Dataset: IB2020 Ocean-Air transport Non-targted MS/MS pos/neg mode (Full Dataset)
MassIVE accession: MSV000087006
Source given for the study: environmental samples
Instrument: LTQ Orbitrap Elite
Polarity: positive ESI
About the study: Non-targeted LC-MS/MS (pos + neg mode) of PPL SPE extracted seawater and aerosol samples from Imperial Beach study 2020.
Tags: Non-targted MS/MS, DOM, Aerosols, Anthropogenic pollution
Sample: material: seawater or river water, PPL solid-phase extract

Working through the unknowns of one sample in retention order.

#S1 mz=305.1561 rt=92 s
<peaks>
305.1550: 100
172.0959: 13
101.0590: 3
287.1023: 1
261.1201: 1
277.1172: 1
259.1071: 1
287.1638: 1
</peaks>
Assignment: Composition C12H26NaO7+; not identified further. Another ion of the same compound would help confirm this.

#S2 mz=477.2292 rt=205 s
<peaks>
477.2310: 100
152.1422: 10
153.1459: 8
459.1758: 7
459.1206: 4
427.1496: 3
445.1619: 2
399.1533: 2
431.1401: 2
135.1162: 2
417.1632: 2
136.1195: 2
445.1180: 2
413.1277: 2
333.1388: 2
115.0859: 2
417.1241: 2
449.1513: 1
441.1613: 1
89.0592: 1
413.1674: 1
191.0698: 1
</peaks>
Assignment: Low-mass fragments fit 152.1422 C10H18N+, 135.1162 C10H15+, 115.0859 C5H11N2O+, 89.0592 C4H9O2+.

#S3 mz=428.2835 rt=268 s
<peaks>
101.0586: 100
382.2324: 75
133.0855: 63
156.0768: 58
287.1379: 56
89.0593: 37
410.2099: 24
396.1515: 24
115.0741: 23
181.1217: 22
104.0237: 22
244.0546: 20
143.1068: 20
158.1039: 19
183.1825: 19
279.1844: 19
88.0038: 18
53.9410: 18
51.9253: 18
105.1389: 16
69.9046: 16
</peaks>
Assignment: Low-mass fragments fit 133.0855 C6H13O3+, 101.0586 C5H9O2+, 89.0593 C4H9O2+.

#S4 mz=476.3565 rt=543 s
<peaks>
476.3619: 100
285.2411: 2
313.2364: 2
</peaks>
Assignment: Best ion formula, uncertain: C25H50NO7+. This scan alone may not settle the call.
Annotated peaks: 285.2411: C17H33O3+ (C8H17NO4 lost)

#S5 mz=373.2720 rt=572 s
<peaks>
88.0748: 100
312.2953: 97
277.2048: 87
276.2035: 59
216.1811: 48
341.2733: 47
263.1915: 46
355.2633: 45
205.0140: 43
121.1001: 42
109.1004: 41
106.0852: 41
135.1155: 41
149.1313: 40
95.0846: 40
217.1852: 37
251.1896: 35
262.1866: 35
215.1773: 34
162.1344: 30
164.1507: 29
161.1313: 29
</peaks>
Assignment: Composition C24H37O3+; not identified further.

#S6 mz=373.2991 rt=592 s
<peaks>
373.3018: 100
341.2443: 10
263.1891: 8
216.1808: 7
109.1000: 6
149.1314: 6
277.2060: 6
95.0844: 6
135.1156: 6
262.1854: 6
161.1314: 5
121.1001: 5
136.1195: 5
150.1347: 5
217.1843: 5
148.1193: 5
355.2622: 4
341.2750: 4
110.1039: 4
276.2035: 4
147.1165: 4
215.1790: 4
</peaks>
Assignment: Low-mass fragments fit 161.1314 C12H17+, 149.1314 C11H17+, 135.1156 C10H15+, 121.1001 C9H13+, 109.1000 C8H13+, 95.0844 C7H11+.
